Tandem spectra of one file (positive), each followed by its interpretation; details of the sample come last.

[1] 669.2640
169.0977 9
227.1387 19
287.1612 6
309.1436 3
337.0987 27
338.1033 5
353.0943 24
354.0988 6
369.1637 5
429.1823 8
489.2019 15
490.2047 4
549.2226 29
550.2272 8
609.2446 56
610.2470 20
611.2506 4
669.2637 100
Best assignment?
Tentative composition C30H46NaO15+. A better scan would help confirm this. Elutes at 318 s.
Annotated peaks: 227.1387 = C14H20NaO+ | 369.1637 = C20H26NaO5+ | 429.1823 = C22H30NaO7+ | 489.2019 = C24H34NaO9+ | 549.2226 = C26H38NaO11+ | 609.2446 = C28H42NaO13+ (C2H4O2 lost) | 669.2637 = C30H46NaO15+ (precursor)

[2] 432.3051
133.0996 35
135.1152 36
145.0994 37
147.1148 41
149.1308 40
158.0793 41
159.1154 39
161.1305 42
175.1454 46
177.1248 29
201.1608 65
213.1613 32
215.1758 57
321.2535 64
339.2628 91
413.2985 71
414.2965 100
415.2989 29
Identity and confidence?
Likely Glycoursodeoxycholic acid, CC(CCC(=O)NCC(=O)O)C1CCC2C3C(O)CC4CC(O)CCC4(C)C3CCC12C or a close isomer (C26H43NO5, [M+H-H2O]+). Class: Steroids and steroid derivatives. A better scan would help confirm this. Elutes at 319 s.
Annotated peaks: 133.0996 = C10H13+ | 135.1152 = C10H15+ | 145.0994 = C11H13+ | 147.1148 = C11H15+ | 149.1308 = C11H17+ | 158.0793 = C7H12NO3+ | 159.1154 = C12H15+ | 161.1305 = C12H17+ | 175.1454 = C13H19+ | 177.1248 = C12H17O+ | 201.1608 = C15H21+ | 213.1613 = C16H21+ | 321.2535 = C24H33+ | 339.2628 = C24H35O+ (C2H7NO3 lost) | 414.2965 = C26H40NO3+ (H2O lost)
Ranked candidates: Glycoursodeoxycholic acid, CC(CCC(=O)NCC(=O)O)C1CCC2C3C(O)CC4CC(O)CCC4(C)C3CCC12C as [M+H-H2O]+ (0.43) | CC(CCC(=O)NCC(=O)O)C1CCC2C3CC=C4CC(O)CCC4(C)C3CCC12C as [M+H]+ (0.04) | Glycohyodeoxycholic acid, CC(CCC(=O)NCC(=O)O)C1CCC2C3CC(O)C4CC(O)CCC4(C)C3CCC12C as [M+H-H2O]+ (0.03) | other (0.50)

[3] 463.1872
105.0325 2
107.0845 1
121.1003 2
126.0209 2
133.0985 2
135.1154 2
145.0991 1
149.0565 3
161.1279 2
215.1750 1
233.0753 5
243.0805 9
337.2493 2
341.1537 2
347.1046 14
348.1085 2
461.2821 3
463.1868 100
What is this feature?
Tentative composition C22H32NaO9+. A better scan would help confirm this. Elutes at 324 s.
Annotated peaks: 121.1003 = C9H13+ | 149.0565 = C7H10NaO2+ | 233.0753 = C11H14NaO4+ | 341.1537 = C15H26NaO7+ | 347.1046 = C16H20NaO7+ | 463.1868 = C22H32NaO9+ (precursor)

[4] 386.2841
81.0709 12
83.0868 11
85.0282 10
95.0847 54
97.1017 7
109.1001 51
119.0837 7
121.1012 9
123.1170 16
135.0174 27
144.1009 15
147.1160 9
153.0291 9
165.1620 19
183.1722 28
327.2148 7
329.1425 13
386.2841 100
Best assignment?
Tentatively the lipid CAR 14:1;O (C21H39NO5, [M+H]+). A better scan would help confirm this. Elutes at 330 s.
Annotated peaks: 81.0709 = C6H9+ | 83.0868 = C6H11+ | 85.0282 = C4H5O2+ | 95.0847 = C7H11+ | 97.1017 = C7H13+ | 109.1001 = C8H13+ | 119.0837 = C9H11+ | 121.1012 = C9H13+ | 123.1170 = C9H15+ | 144.1009 = C7H14NO2+ | 147.1160 = C11H15+ | 165.1620 = C12H21+ | 183.1722 = C12H23O+ | 327.2148 = C18H31O5+ (C3H9N lost) | 386.2841 = C21H40NO5+ (precursor)

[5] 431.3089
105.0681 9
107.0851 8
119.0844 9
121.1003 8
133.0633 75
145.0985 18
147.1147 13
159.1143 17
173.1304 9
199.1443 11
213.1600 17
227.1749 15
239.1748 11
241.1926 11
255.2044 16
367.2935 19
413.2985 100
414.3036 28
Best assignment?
Ion formula C27H43O4+; adduct and structure open. Class: Steroids and steroid derivatives. A better scan would help confirm this. Elutes at 332 s.
Annotated peaks: 105.0681 = C8H9+ | 107.0851 = C8H11+ | 119.0844 = C9H11+ | 121.1003 = C9H13+ | 133.0633 = C9H9O+ | 147.1147 = C11H15+ | 159.1143 = C12H15+ | 173.1304 = C13H17+ | 241.1926 = C18H25+ | 367.2935 = C26H39O+ (CH2O2 + H2O lost) | 413.2985 = C27H41O3+ (H2O lost)

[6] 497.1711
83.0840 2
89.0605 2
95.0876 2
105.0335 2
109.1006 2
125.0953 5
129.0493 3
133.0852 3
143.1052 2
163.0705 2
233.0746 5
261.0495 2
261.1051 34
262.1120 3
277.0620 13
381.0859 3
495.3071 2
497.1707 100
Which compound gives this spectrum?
Ion formula C25H30NaO9+; adduct and structure open. A better scan would help confirm this. Elutes at 336 s.

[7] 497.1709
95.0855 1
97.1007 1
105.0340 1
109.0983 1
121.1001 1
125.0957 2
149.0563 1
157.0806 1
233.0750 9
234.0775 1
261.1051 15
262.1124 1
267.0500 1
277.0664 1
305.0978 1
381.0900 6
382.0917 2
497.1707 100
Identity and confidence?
Ion formula C25H30NaO9+; adduct and structure open. A better scan would help confirm this. Elutes at 338 s.

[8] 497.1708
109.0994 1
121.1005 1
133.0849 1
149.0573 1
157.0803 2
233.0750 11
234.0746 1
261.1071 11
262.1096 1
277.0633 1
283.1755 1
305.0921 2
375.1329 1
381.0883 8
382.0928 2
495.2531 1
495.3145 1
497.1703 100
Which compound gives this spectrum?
C25H30NaO9+; most likely C25H30O9 as [M+Na]+. No structure assigned. Class: Benzene and substituted derivatives. Elutes at 338 s.
Annotated peaks: 121.1005 = C9H13+ | 133.0849 = C6H13O3+ | 233.0750 = C11H14NaO4+ | 261.1071 = C13H18NaO4+ | 381.0883 = C19H18NaO7+ | 497.1703 = C25H30NaO9+ (precursor)

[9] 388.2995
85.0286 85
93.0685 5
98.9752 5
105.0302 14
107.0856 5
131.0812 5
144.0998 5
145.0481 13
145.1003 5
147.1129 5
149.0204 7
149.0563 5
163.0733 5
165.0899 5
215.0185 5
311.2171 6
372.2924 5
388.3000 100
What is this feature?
Tentative composition C21H42NO5+. A better scan would help confirm this. Elutes at 339 s.
Annotated peaks: 85.0286 = C4H5O2+ | 93.0685 = C7H9+ | 107.0856 = C8H11+ | 144.0998 = C7H14NO2+ | 145.0481 = C6H9O4+ | 145.1003 = C11H13+ | 163.0733 = C10H11O2+ | 165.0899 = C10H13O2+ | 311.2171 = C18H31O4+ (C3H11NO lost) | 388.3000 = C21H42NO5+ (precursor)

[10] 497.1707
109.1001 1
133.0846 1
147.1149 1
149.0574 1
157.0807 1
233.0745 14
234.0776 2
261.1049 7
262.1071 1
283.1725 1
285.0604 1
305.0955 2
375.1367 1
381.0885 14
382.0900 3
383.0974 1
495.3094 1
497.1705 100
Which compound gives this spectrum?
Tentative composition C25H30NaO9+. A better scan would help confirm this. Elutes at 340 s.

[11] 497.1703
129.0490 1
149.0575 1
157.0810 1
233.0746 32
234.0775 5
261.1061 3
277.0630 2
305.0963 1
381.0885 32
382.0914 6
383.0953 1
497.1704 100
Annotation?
C25H30NaO9+; most likely C25H30O9 as [M+Na]+. No structure assigned. Class: Benzene and substituted derivatives. A better scan would help confirm this. Elutes at 341 s.
Annotated peaks: 233.0746 = C11H14NaO4+ | 261.1061 = C13H18NaO4+ | 381.0885 = C19H18NaO7+ | 497.1704 = C25H30NaO9+ (precursor)

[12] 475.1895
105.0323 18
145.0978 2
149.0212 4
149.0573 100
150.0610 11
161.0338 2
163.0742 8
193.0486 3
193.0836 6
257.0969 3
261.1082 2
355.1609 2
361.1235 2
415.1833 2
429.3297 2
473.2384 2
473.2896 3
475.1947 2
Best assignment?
Tentative composition C25H31O9+. This ion alone may not settle the call. Elutes at 342 s.
Annotated peaks: 105.0323 = C7H5O+ | 149.0573 = C9H9O2+ | 163.0742 = C10H11O2+ | 193.0836 = C11H13O3+ | 475.1947 = C25H31O9+ (precursor)

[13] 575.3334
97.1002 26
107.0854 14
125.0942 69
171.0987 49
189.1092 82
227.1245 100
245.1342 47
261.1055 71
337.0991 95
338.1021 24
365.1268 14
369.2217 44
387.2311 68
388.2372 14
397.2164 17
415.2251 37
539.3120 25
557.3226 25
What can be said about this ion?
Tentative composition C29H51O11+. Elutes at 345 s.

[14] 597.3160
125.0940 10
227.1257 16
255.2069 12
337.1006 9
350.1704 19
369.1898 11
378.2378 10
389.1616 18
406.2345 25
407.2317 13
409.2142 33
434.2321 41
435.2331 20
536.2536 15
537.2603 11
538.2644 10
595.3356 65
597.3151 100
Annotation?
Tentative composition C29H50NaO11+. A better scan would help confirm this. Elutes at 347 s.
Annotated peaks: 409.2142 = C20H34NaO7+ | 537.2603 = C26H42NaO10+ (C3H8O lost) | 597.3151 = C29H50NaO11+ (precursor)

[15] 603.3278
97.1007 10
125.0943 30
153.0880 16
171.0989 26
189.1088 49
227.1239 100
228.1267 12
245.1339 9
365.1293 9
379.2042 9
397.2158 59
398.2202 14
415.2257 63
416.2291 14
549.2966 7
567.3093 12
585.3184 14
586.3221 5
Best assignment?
Tentative composition C30H51O12+. This ion alone may not settle the call. Much of the strong signal is not assigned to this ion. Elutes at 350 s.

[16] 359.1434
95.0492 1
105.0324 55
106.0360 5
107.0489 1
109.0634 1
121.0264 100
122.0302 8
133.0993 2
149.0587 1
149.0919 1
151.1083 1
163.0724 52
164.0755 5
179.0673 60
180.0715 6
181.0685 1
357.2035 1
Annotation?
C20H23O6+; most likely C20H22O6 as [M+H]+. No structure assigned. A better scan would help confirm this. Elutes at 353 s.
Annotated peaks: 105.0324 = C7H5O+ | 121.0264 = C7H5O2+

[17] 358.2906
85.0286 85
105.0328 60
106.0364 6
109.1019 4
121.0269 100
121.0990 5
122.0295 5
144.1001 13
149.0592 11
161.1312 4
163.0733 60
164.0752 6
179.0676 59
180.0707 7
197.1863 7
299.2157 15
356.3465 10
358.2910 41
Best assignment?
Ion formula C20H40NO4+; adduct and structure open. Class: Fatty Acyls. A better scan would help confirm this. Elutes at 358 s.
Annotated peaks: 85.0286 = C4H5O2+ | 105.0328 = C7H5O+ | 109.1019 = C8H13+ | 121.0269 = C7H5O2+ | 121.0990 = C9H13+ | 144.1001 = C7H14NO2+ | 149.0592 = C9H9O2+ | 161.1312 = C12H17+ | 163.0733 = C10H11O2+ | 358.2910 = C20H40NO4+ (precursor)

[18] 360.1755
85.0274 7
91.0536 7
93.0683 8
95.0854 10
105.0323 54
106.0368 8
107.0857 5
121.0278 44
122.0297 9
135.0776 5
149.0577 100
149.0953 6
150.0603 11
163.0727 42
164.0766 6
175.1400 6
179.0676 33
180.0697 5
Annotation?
Tentative composition C20H26NO5+. A better scan would help confirm this. Elutes at 361 s.
Annotated peaks: 85.0274 = C4H5O2+ | 91.0536 = C7H7+ | 93.0683 = C7H9+ | 95.0854 = C7H11+ | 105.0323 = C7H5O+ | 107.0857 = C8H11+ | 121.0278 = C7H5O2+ | 149.0577 = C9H9O2+ | 149.0953 = C10H13O+ | 163.0727 = C10H11O2+ | 179.0676 = C10H11O3+

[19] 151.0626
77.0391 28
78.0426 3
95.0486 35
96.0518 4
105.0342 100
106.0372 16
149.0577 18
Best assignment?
C6H7N4O+; most likely C6H6N4O as [M+H]+. No structure assigned. Much of the strong signal is not assigned to this ion. Elutes at 363 s.

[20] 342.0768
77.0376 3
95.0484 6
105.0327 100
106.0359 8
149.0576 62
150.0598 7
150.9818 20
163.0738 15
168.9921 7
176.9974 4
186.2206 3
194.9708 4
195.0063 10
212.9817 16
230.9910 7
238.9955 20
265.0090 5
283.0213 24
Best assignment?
Likely calcium adduct ion: CaC17H19N2OCl+. Elutes at 364 s.

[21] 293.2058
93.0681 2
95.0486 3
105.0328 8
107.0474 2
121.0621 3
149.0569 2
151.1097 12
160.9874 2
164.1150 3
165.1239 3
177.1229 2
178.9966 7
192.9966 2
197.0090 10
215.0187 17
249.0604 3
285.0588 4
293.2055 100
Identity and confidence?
Tentative composition C16H30NaO3+. A better scan would help confirm this. Elutes at 379 s.

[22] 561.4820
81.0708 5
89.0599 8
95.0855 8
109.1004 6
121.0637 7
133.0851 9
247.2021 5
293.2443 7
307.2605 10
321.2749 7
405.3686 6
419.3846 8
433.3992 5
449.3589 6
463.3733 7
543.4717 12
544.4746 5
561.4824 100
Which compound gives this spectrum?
Tentative composition C36H65O4+. A better scan would help confirm this. Elutes at 414 s.
Annotated peaks: 81.0708 = C6H9+ | 95.0855 = C7H11+ | 109.1004 = C8H13+ | 121.0637 = C8H9O+ | 247.2021 = C17H27O+ | 293.2443 = C19H33O2+ | 307.2605 = C20H35O2+ | 321.2749 = C21H37O2+ | 405.3686 = C27H49O2+ | 419.3846 = C28H51O2+ | 433.3992 = C29H53O2+ | 449.3589 = C28H49O4+ | 463.3733 = C29H51O4+ (C7H14 lost) | 543.4717 = C36H63O3+ (H2O lost) | 561.4824 = C36H65O4+ (precursor)

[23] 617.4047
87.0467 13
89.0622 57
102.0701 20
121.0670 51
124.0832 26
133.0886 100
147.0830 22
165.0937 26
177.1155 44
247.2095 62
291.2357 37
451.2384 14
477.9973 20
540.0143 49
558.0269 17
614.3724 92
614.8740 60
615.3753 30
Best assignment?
Tentative composition C36H57O8+. Elutes at 421 s.

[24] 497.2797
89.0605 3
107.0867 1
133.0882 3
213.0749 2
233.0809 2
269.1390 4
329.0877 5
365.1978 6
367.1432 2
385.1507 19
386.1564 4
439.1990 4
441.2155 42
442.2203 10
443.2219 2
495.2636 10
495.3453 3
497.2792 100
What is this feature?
C28H43NaO4P+; most likely C28H43O4P as [M+Na]+. No structure assigned. Class: Organic phosphoric acids and derivatives. This ion alone may not settle the call. Elutes at 486 s.
Annotated peaks: 329.0877 = C16H19NaO4P+ | 367.1432 = C20H25NaO3P+ | 385.1507 = C20H27NaO4P+ | 439.1990 = C24H33NaO4P+ (C4H10 lost) | 441.2155 = C24H35NaO4P+ (C4H8 lost) | 497.2792 = C28H43NaO4P+ (precursor)

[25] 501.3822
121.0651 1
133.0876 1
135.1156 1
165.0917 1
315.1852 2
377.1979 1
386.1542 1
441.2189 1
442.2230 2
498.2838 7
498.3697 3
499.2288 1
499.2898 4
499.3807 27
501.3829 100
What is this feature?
Tentative composition C32H51O4+. What was isolated is the M+2 isotope of that ion. Elutes at 488 s.

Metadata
Species: Homo sapiens
Mass spectrometer: maXis
Preparation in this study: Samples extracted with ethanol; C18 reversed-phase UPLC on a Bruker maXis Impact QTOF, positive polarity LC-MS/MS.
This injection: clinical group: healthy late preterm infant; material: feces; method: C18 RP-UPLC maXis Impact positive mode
